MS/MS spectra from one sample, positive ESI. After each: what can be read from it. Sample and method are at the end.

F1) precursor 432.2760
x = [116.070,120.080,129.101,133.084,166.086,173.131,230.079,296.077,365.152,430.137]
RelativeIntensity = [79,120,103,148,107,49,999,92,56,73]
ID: Ion formula probably C18H42NO10+. A better scan would help confirm this. It comes off at 4.5 min.

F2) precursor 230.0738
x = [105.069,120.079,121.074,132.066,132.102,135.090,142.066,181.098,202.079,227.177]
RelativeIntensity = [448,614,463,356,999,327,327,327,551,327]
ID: Neutral losses: CO to 202.079. No confident formula. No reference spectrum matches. It comes off at 4.5 min.

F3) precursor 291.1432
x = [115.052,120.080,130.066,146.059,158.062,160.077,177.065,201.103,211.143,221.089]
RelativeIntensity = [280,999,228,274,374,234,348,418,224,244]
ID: No confident formula. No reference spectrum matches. It comes off at 4.5 min.

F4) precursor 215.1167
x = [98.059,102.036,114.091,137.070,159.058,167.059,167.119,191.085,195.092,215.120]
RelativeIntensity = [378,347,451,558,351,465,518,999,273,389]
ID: Ion formula probably C13H15N2O+. A better scan would help confirm this. It comes off at 4.4 min.

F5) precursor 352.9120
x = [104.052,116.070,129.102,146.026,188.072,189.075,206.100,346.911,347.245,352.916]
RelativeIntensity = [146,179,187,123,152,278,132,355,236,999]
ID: Small ions: 116.070 C5H10NO2+. No confident formula. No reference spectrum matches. It comes off at 4.6 min.

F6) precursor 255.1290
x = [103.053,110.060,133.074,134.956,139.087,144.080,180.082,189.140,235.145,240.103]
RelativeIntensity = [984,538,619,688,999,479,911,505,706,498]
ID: No confident formula. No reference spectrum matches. It comes off at 4.3 min.

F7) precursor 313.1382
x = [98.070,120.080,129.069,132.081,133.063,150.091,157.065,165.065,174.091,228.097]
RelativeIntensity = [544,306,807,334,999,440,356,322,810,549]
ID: No confident formula. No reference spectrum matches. It comes off at 4.5 min.

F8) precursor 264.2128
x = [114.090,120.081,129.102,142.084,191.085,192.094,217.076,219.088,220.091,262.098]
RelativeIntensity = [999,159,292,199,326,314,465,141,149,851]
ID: No confident formula. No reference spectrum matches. It comes off at 4.5 min.

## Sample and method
Organism or sample type: Photorhabdus or Xenorhabdus
Acquired on: impact
Preparation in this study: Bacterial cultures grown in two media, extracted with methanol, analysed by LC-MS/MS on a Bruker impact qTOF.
Extract: methanol
Method: Bruker impact qTOF LC-MS/MS
Material: bacterial culture extract
Project: PhotoXeno Thai screen
Keywords: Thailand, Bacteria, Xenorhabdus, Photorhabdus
